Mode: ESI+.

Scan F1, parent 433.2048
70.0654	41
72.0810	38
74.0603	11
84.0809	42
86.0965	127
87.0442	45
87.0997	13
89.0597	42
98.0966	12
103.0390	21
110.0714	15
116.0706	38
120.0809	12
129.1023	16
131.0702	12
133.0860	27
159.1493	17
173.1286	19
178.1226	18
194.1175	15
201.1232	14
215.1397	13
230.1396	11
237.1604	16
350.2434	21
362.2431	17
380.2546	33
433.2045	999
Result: Low-mass fragments fit 116.0706 C5H10NO2+, 103.0390 C4H7O3+, 89.0597 C4H9O2+, 87.0442 C4H7O2+, 86.0965 C5H12N+, 84.0809 C5H10N+, 72.0810 C4H10N+, 70.0654 C4H8N+. Often a marker: 89.0597 (polyethylene glycol unit), 86.0965 (leucine or isoleucine immonium), 84.0809 (lysine or pipecolate immonium); isomers are possible. RT = 138 s

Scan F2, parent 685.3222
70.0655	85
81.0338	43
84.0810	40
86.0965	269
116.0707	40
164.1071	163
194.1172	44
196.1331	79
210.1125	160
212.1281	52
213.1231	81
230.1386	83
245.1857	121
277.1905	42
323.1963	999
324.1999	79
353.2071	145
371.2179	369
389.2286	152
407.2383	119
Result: Low-mass fragments fit 164.1071 C10H14NO+, 86.0965 C5H12N+, 70.0655 C4H8N+. Often a marker: 86.0965 (leucine or isoleucine immonium); isomers are possible. RT = 139 s

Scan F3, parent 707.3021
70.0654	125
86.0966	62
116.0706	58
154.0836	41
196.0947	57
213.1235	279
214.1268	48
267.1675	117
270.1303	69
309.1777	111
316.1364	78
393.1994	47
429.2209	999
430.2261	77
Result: Low-mass fragments fit 116.0706 C5H10NO2+, 86.0966 C5H12N+, 70.0654 C4H8N+. RT = 139 s

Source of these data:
Organism: Homo sapiens
Mass spectrometer: Q Exactive
Study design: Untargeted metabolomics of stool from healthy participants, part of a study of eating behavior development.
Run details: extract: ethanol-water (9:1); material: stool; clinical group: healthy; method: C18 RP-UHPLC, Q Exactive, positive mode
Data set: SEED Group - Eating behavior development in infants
